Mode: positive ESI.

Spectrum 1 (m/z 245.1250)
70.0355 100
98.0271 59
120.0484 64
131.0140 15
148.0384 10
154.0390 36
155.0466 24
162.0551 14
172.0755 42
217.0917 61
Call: Ion formula probably C14H17N2O2+. This scan alone may not settle the call. Some main peaks are unassigned, so the spectrum may be mixed. Retention time: 1.3 min.

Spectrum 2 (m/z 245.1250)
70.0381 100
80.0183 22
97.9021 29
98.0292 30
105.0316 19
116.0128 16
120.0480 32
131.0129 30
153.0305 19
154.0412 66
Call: Ion formula probably C14H17N2O2+. This scan alone may not settle the call. Some main peaks are unassigned, so the spectrum may be mixed. Retention time: 1.3 min.

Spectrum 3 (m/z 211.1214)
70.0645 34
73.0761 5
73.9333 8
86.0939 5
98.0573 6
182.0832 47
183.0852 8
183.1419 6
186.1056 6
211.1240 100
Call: Tentatively 3-Amino-9-ethylcarbazole, CCn1c2ccccc2c2cc(N)ccc21 (C14H14N2, [M+H]+). Class: Indoles and derivatives. Confidence 0.56. Retention time: 1.4 min.
Ranked candidates for C14H14N2 [M+H]+: 3-Amino-9-ethylcarbazole, CCn1c2ccccc2c2cc(N)ccc21 56% | something else 44%
Peak formulas, by exact mass: 70.0645: C4H8N+ | 73.0761: C3H9N2+ | 211.1240: C14H15N2+ (precursor)

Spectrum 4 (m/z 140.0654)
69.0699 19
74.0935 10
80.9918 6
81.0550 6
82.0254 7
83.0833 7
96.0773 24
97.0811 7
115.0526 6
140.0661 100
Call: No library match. No formula scored well. Mass differences fit C3H9N to 80.9918. Low-mass fragments fit 69.0699 C5H9+. Retention time: 1.4 min.

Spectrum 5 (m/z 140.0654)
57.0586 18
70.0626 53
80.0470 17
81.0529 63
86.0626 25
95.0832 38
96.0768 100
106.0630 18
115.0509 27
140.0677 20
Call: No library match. No formula scored well. Mass differences fit CO2 to 96.0768. Retention time: 1.4 min.

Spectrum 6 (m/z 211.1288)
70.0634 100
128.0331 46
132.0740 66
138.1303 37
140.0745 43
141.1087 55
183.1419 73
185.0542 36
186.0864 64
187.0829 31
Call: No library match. No formula scored well. Retention time: 1.4 min.

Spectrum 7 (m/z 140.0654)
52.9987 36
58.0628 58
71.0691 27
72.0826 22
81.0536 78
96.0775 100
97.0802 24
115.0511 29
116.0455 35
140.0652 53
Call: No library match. No formula scored well. Retention time: 1.4 min.

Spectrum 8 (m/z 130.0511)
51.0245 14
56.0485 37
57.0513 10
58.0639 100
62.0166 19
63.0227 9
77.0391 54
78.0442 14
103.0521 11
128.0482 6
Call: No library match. No formula scored well. Low-mass fragments fit 77.0391 C6H5+. Retention time: 1.4 min.

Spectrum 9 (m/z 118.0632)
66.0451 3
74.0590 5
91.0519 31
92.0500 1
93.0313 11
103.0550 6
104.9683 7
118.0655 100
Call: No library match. No formula scored well. Mass differences fit HCN to 91.0519. Retention time: 1.5 min.

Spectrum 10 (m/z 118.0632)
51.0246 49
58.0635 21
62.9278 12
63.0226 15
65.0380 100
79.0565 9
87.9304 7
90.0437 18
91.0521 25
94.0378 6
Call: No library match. No formula scored well. Mass differences fit HCN to 91.0521. Retention time: 1.5 min.

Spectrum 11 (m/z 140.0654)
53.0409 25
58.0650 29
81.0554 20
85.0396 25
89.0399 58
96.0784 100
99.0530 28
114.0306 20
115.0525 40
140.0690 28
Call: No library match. No formula scored well. Retention time: 1.5 min.

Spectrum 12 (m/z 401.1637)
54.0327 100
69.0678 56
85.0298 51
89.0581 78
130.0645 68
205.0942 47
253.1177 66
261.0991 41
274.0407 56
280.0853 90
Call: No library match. No formula scored well. Low-mass fragments fit 89.0581 C4H9O2+, 85.0298 C4H5O2+, 54.0327 C3H4N+. Often a marker: 89.0581 (polyethylene glycol unit); isomers are possible. Retention time: 1.5 min.

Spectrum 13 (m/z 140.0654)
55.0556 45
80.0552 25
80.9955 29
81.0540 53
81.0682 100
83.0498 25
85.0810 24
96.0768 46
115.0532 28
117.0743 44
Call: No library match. No formula scored well. Mass differences fit CO2 to 96.0768. Retention time: 1.6 min.

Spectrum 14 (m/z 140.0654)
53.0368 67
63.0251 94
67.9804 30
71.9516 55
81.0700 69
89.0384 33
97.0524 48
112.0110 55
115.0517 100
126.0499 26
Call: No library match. No formula scored well. Low-mass fragments fit 81.0700 C6H9+. Retention time: 1.6 min.

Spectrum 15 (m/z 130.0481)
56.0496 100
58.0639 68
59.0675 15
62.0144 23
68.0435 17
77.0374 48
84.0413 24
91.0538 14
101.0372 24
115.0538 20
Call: The ion is C5H8NO3+. This scan alone may not settle the call. Retention time: 1.6 min.

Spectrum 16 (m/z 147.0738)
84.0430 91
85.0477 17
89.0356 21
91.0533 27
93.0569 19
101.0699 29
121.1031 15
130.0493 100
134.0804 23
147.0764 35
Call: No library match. No formula scored well. Low-mass fragments fit 101.0699 C4H9N2O+. Retention time: 1.6 min.

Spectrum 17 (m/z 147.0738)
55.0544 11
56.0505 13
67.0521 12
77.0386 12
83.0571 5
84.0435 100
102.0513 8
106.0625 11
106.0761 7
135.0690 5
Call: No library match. No formula scored well. Retention time: 1.6 min.

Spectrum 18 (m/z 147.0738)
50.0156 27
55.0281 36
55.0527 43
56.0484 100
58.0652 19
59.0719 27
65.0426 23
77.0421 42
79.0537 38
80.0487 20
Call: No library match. No formula scored well. Low-mass fragments fit 56.0484 C3H6N+, 55.0281 C2H3N2+. Retention time: 1.6 min.

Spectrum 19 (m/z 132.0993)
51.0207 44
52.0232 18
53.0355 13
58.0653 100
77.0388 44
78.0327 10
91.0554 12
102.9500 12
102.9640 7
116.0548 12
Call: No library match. No formula scored well. Low-mass fragments fit 58.0653 C3H8N+. Retention time: 1.6 min.

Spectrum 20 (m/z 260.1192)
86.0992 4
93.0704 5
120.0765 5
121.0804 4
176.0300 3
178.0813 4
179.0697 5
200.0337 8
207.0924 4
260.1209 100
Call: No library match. No formula scored well. Low-mass fragments fit 93.0704 C7H9+. Retention time: 1.6 min.

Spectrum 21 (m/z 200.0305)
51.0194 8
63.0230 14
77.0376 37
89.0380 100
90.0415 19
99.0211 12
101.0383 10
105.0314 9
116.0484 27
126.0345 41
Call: Ion formula probably C9H7NNaO3+. Confidence 0.53. Retention time: 1.6 min.
Peak formulas, by exact mass: 63.0230: C5H3+ | 77.0376: C6H5+ | 89.0380: C7H5+ | 101.0383: C8H5+ loss of CH2NNaO3 | 116.0484: C8H6N+ loss of CHNaO3

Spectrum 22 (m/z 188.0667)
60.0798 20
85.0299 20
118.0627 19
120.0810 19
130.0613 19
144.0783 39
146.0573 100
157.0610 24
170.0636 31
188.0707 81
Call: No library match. No formula scored well. Mass differences fit C2H2O to 146.0573, CO2 to 144.0783. Low-mass fragments fit 120.0810 C8H10N+, 60.0798 C3H10N+. Often a marker: 120.0810 (phenylalanine immonium); isomers are possible. Retention time: 1.6 min.

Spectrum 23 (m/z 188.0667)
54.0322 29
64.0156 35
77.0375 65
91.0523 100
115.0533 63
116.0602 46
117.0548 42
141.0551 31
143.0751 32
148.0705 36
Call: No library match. No formula scored well. Low-mass fragments fit 54.0322 C3H4N+. Retention time: 1.6 min.

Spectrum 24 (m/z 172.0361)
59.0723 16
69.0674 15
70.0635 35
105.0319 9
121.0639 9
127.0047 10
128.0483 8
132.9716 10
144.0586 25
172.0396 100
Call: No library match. No formula scored well. Retention time: 1.7 min.

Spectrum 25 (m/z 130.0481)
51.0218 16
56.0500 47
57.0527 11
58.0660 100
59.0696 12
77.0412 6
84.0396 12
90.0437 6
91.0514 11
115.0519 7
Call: Ion formula probably C5H8NO3+. This scan alone may not settle the call. Confidence 0.80. Retention time: 1.7 min.
Peak formulas, by exact mass: 51.0218: C4H3+ loss of CH5NO3 | 56.0500: C3H6N+ loss of C2H2O3 | 58.0660: C3H8N+ loss of C2O3

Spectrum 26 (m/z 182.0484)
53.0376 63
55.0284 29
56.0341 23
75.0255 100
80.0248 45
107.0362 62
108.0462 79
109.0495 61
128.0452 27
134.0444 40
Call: The ion is C6H8N5S+. Class: Imidazopyrimidines. This scan alone may not settle the call. Confidence 0.97. Retention time: 1.8 min.
Peak formulas, by exact mass: 55.0284: C2H3N2+ | 80.0248: C3H2N3+ | 107.0362: C4H3N4+ loss of C2H5NS | 109.0495: C4H5N4+ loss of C2H3NS | 134.0444: C5H4N5+ loss of CH4S

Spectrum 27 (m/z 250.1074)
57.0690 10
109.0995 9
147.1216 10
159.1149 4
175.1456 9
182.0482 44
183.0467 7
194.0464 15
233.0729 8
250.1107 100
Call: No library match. Formula candidates: C10H20NO4S+ 0.15. Mass differences fit C4H8 to 194.0464. Low-mass fragments fit 57.0690 C4H9+. Retention time: 1.8 min.

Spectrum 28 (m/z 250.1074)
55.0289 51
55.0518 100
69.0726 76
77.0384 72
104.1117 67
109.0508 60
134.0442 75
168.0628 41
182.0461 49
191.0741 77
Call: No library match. No formula scored well. Mass differences fit C5H8 to 182.0461. Low-mass fragments fit 77.0384 C6H5+, 55.0289 C2H3N2+. Retention time: 1.8 min.

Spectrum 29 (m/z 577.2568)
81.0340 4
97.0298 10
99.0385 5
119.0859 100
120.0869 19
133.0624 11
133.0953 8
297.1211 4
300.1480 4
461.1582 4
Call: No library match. No formula scored well. Low-mass fragments fit 133.0953 C5H13N2O2+, 119.0859 C9H11+. Retention time: 1.8 min.

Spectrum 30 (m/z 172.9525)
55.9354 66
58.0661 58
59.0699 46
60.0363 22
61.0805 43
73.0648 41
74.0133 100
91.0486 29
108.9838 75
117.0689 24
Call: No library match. No formula scored well. Retention time: 1.9 min.

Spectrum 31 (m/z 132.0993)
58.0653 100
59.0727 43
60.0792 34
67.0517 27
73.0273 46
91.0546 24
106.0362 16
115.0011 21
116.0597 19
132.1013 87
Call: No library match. No formula scored well. Low-mass fragments fit 73.0273 C3H5O2+, 60.0792 C3H10N+, 58.0653 C3H8N+. Retention time: 1.9 min.

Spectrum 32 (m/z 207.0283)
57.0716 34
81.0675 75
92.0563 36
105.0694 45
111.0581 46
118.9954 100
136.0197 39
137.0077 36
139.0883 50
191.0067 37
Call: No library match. No formula scored well. Retention time: 1.9 min.

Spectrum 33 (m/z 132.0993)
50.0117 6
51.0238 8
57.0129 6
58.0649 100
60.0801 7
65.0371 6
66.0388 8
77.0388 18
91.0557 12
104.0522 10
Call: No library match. No formula scored well. Low-mass fragments fit 60.0801 C3H10N+, 58.0649 C3H8N+. Retention time: 1.9 min.

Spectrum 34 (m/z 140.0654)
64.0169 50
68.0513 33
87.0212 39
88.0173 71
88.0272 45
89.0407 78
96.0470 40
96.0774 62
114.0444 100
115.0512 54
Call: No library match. No formula scored well. Retention time: 1.9 min.

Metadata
Organism or sample type: Antarctic bacteria
Acquired on: Agilent QTOF
Medium: YEME
Treatment: sodium nitroprusside (SNP)
Study: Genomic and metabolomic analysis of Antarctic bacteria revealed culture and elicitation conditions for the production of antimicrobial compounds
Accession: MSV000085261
